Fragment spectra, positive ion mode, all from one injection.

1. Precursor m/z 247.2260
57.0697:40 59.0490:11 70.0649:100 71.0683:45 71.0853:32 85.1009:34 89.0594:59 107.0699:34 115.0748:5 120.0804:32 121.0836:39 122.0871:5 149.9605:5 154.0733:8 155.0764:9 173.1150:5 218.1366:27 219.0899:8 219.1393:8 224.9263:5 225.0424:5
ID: By mass alone: 107.0699 C4H11O3+, 89.0594 C4H9O2+, 85.1009 C6H13+, 71.0853 C5H11+, 59.0490 C3H7O+, 57.0697 C4H9+. tR 549 s.

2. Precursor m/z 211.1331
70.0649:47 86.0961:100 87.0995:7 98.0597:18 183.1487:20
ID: By mass alone: 86.0961 C5H12N+. tR 549 s.

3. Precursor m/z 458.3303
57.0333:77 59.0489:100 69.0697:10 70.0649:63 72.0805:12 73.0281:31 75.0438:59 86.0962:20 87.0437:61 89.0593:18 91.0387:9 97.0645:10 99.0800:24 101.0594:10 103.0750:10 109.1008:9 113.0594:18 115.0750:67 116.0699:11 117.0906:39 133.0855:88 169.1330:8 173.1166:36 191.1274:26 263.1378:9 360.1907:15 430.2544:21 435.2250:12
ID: By mass alone: 173.1166 C9H17O3+, 169.1330 C9H17N2O+, 133.0855 C6H13O3+, 117.0906 C6H13O2+, 116.0699 C5H10NO2+, 115.0750 C6H11O2+, 113.0594 C6H9O2+, 109.1008 C8H13+, 103.0750 C5H11O2+, 101.0594 C5H9O2+, 99.0800 C6H11O+, 97.0645 C6H9O+, 91.0387 C3H7O3+, 89.0593 C4H9O2+, 87.0437 C4H7O2+, 86.0962 C5H12N+, 75.0438 C3H7O2+, 73.0281 C3H5O2+, 72.0805 C4H10N+, 70.0649 C4H8N+, 69.0697 C5H9+, 59.0489 C3H7O+, 57.0333 C3H5O+. tR 549 s.

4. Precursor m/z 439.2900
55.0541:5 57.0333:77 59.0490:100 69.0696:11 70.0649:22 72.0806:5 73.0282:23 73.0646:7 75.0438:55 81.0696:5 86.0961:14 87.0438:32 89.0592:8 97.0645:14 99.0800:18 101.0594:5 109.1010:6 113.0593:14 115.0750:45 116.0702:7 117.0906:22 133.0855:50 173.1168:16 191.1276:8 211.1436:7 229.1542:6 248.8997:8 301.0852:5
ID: Candidate ion formulas, none certain: C22H39N4O5+ (score 0.73, explains 97%). If right, neutral C22H38N4O5, [M+H]+. If C22H39N4O5+: fragments: 229.1542 C11H21N2O3+, 211.1436 C11H19N2O2+, 173.1168 C9H17O3+, 117.0906 C6H13O2+, 116.0702 C5H10NO2+, 115.0750 C6H11O2+, 113.0593 C6H9O2+, 109.1010 C8H13+, 101.0594 C5H9O2+, 99.0800 C6H11O+, 97.0645 C6H9O+, 87.0438 C4H7O2+, 86.0961 C5H12N+, 81.0696 C6H9+, 75.0438 C3H7O2+, 73.0646 C4H9O+, 73.0282 C3H5O2+, 72.0806 C4H10N+, 70.0649 C4H8N+, 69.0696 C5H9+, 59.0490 C3H7O+, 57.0333 C3H5O+, 55.0541 C4H7+. tR 553 s.

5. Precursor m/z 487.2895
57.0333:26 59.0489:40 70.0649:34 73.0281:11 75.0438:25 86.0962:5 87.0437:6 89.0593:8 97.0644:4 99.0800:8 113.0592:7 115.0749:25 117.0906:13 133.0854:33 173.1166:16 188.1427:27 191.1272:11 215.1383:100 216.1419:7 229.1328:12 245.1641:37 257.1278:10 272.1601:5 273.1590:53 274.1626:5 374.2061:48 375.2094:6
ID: Ion C26H39N4O5+, likely [M+H]+ of C26H38N4O5; structure open. Confidence 0.88. tR 554 s.
Peak formulas, by exact mass: 57.0333 C3H5O+ | 59.0489 C3H7O+ | 70.0649 C4H8N+ | 73.0281 C3H5O2+ | 75.0438 C3H7O2+ | 86.0962 C5H12N+ | 87.0437 C4H7O2+ | 97.0644 C6H9O+ | 99.0800 C6H11O+ | 113.0592 C6H9O2+ | 115.0749 C6H11O2+ | 117.0906 C6H13O2+ | 173.1166 C9H17O3+ | 188.1427 C13H18N+ | 191.1272 C9H19O4+ | 215.1383 C10H19N2O3+ | 229.1328 C14H17N2O+ | 245.1641 C15H21N2O+ | 257.1278 C15H17N2O2+ | 272.1601 C12H22N3O4+ | 273.1590 C16H21N2O2+ | 374.2061 C20H28N3O4+

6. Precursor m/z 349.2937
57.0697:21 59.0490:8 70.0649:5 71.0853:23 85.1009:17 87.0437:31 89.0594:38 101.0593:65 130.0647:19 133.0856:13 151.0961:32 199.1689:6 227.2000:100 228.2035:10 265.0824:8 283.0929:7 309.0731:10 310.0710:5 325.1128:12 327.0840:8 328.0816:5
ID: Ion formula probably C19H41O5+. Class: Organooxygen compounds. Confidence 0.84. tR 554 s.
Peak formulas, by exact mass: 57.0697 C4H9+ | 59.0490 C3H7O+ | 71.0853 C5H11+ | 85.1009 C6H13+ | 87.0437 C4H7O2+ | 101.0593 C5H9O2+ | 151.0961 C6H15O4+

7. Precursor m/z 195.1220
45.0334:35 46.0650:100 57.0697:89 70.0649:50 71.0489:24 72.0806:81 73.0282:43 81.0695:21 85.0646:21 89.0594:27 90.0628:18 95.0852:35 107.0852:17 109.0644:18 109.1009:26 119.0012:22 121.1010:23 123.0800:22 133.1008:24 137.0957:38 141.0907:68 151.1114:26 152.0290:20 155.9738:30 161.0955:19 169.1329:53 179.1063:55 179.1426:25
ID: Losses from the precursor: 3 H2O to 141.0907. By mass alone: 121.1010 C9H13+, 89.0594 C4H9O2+, 72.0806 C4H10N+, 70.0649 C4H8N+, 57.0697 C4H9+, 46.0650 C2H8N+, 45.0334 C2H5O+. tR 554 s.

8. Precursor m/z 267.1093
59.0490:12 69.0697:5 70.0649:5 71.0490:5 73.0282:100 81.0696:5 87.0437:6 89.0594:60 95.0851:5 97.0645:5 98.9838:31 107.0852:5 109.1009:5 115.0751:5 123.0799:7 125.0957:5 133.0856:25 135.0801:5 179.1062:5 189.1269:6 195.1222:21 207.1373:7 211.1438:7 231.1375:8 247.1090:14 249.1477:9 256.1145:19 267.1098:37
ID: [M+Na]+ of C14H16N2O2; probably cyclo(L-Phe-D-Pro), O=C1NC(Cc2ccccc2)C(=O)N2CCCC12 or a near isomer. Class: Carboxylic acids and derivatives. Another ion of the same compound would help confirm this. Confidence 0.75. tR 558 s.
Peak formulas, by exact mass: 59.0490 C3H7O+ | 69.0697 C5H9+ | 70.0649 C4H8N+ | 71.0490 C4H7O+ | 73.0282 C3H5O2+ | 81.0696 C6H9+ | 87.0437 C4H7O2+ | 95.0851 C7H11+ | 97.0645 C6H9O+ | 107.0852 C8H11+ | 109.1009 C8H13+ | 115.0751 C6H11O2+ | 123.0799 C8H11O+ | 125.0957 C8H13O+ | 135.0801 C9H11O+ | 179.1062 C11H15O2+ (loss of C3HN2Na) | 267.1098 C14H16N2NaO2+ precursor

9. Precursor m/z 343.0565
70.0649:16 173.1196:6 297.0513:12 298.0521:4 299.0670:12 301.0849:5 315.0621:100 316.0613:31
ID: Losses from the precursor: CO to 315.0621, CO2 to 299.0670, CH2O2 to 297.0513. By mass alone: 70.0649 C4H8N+. tR 559 s.

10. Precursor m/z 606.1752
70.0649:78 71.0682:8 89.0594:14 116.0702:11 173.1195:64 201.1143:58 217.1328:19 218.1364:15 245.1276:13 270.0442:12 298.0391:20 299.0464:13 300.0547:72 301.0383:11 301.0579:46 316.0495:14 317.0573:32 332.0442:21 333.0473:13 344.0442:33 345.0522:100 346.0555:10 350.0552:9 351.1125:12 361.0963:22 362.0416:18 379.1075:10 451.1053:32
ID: By mass alone: 116.0702 C5H10NO2+, 89.0594 C4H9O2+, 70.0649 C4H8N+. tR 560 s.

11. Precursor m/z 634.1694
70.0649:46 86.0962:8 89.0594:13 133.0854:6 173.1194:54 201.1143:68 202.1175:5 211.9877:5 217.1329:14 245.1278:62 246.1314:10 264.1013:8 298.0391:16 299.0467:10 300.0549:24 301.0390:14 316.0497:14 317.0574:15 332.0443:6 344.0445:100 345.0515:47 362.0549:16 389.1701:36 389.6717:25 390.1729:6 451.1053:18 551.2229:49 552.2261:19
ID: By mass alone: 133.0854 C6H13O3+, 89.0594 C4H9O2+, 86.0962 C5H12N+, 70.0649 C4H8N+. tR 560 s.

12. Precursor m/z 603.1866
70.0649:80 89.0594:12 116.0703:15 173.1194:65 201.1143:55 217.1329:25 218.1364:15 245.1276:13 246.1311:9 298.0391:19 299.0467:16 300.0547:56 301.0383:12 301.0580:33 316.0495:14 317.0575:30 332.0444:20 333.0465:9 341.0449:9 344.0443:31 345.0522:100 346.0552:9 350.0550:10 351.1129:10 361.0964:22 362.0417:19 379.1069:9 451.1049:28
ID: By mass alone: 116.0703 C5H10NO2+, 89.0594 C4H9O2+, 70.0649 C4H8N+. tR 563 s.

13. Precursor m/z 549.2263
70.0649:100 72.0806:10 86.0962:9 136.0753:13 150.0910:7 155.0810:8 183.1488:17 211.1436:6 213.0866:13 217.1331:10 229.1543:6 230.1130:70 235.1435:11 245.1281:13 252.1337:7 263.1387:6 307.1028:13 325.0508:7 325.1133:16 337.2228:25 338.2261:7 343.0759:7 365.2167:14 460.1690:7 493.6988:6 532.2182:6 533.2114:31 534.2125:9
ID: By mass alone: 155.0810 C7H11N2O2+, 150.0910 C9H12NO+, 136.0753 C8H10NO+, 86.0962 C5H12N+, 72.0806 C4H10N+, 70.0649 C4H8N+. tR 565 s.

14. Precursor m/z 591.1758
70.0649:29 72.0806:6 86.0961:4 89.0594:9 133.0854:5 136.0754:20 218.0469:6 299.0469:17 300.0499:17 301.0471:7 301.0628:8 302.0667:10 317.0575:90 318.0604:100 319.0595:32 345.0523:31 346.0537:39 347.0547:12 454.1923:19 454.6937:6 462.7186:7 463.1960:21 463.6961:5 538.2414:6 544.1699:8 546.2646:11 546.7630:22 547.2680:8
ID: By mass alone: 136.0754 C8H10NO+, 133.0854 C6H13O3+, 89.0594 C4H9O2+, 72.0806 C4H10N+, 70.0649 C4H8N+. tR 566 s.

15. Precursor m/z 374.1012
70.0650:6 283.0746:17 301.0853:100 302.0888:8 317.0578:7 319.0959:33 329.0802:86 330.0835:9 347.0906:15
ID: Losses from the precursor: HCN to 347.0906, CH3NO to 329.0802. Candidate ion formulas, none certain: C22H16NO5+ (score 0.72, explains 68%). If C22H16NO5+: main product ions: 347.0906 C21H15O5+, 329.0802 C21H13O4+, 319.0959 C20H15O4+, 301.0853 C20H13O3+, 283.0746 C20H11O2+. tR 566 s.

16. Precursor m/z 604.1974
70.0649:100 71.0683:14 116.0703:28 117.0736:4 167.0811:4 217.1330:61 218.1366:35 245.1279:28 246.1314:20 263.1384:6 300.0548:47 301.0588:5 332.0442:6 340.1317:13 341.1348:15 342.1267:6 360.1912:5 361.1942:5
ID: By mass alone: 116.0703 C5H10NO2+, 70.0649 C4H8N+. tR 566 s.

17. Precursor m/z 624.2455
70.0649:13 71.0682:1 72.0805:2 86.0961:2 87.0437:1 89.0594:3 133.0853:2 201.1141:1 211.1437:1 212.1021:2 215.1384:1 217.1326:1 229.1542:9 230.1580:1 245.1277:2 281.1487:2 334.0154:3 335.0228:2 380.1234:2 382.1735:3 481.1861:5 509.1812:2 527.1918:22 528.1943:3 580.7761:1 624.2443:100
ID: Ion C29H39N5NaO7S+, likely [M+Na]+ of C29H39N5O7S; structure open. Confidence 0.89. tR 567 s.
Peak formulas, by exact mass: 70.0649 C4H8N+ | 72.0805 C4H10N+ | 86.0961 C5H12N+ | 87.0437 C4H7O2+ | 201.1141 C6H18N4NaS+ | 211.1437 C11H19N2O2+ | 212.1021 C9H14N3O3+ | 215.1384 C10H19N2O3+ | 217.1326 C13H17N2O+ | 229.1542 C11H21N2O3+ | 281.1487 C14H21N2O4+ | 382.1735 C13H28N5O6S+ | 481.1861 C23H30N4NaO4S+ | 509.1812 C24H30N4NaO5S+ | 527.1918 C24H32N4NaO6S+ (loss of C5H7NO) | 624.2443 C29H39N5NaO7S+ precursor

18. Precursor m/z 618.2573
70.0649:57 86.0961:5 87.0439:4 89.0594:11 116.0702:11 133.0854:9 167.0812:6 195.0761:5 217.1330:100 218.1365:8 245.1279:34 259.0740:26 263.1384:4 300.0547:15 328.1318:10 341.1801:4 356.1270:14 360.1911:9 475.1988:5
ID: Ion C29H40N5O8S+, likely [M+H]+ of C29H39N5O8S; structure open. Confidence 0.71. tR 568 s.
Peak formulas, by exact mass: 70.0649 C4H8N+ | 86.0961 C5H12N+ | 87.0439 C4H7O2+ | 116.0702 C5H10NO2+ | 167.0812 C8H11N2O2+ | 195.0761 C9H11N2O3+ | 217.1330 C13H17N2O+ | 245.1279 C14H17N2O2+ | 263.1384 C14H19N2O3+ | 341.1801 C15H25N4O5+ | 356.1270 C15H22N3O5S+ | 360.1911 C19H26N3O4+ | 475.1988 C23H31N4O5S+

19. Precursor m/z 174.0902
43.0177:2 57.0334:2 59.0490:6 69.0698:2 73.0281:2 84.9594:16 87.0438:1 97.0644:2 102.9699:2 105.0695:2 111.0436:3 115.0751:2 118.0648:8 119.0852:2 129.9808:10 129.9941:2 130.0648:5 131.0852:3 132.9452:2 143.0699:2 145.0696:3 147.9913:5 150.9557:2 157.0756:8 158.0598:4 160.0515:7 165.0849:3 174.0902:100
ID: Losses from the precursor: HNCO to 131.0852. By mass alone: 143.0699 C7H11O3+, 131.0852 C10H11+, 130.0648 C9H8N+, 119.0852 C9H11+, 118.0648 C8H8N+, 115.0751 C6H11O2+, 105.0695 C8H9+, 97.0644 C6H9O+, 69.0698 C5H9+, 59.0490 C3H7O+, 57.0334 C3H5O+, 43.0177 C2H3O+. tR 569 s.

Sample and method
Source: Archangium primigenium
Instrument: Orbitrap Fusion
Method: Orbitrap Fusion
Dataset: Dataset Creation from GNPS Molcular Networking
Keywords: Archangium
Accession: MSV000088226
